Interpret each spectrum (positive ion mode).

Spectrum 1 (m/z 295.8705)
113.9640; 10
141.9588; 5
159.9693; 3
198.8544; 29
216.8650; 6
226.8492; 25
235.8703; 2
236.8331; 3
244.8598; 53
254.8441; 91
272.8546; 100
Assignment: Likely inorganic or metal-containing ion. Confidence 0.80. RT = 2.1 min

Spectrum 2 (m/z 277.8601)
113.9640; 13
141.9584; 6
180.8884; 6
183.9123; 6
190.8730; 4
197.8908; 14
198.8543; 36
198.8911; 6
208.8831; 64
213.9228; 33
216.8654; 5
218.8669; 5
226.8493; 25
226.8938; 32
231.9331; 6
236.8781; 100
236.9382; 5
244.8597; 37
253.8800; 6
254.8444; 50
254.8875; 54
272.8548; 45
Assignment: Likely inorganic or metal-containing ion. Confidence 0.80. RT = 2.2 min

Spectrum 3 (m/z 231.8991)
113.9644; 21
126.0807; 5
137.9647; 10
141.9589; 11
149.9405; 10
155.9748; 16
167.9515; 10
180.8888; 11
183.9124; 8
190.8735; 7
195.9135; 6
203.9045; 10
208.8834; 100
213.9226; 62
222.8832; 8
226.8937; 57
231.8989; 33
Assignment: Likely inorganic or metal-containing ion. Confidence 0.65. RT = 2.2 min

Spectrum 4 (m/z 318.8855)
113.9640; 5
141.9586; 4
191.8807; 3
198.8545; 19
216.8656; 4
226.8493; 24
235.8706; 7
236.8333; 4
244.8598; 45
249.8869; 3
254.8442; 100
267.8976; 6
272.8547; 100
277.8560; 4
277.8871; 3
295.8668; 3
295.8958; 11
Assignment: Likely inorganic or metal-containing ion. Confidence 0.80. RT = 2.1 min

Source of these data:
Acquired on: Q Exactive
Material: siderophore standard mixture
Run type: standard
Dose: 50 uM iron
Project: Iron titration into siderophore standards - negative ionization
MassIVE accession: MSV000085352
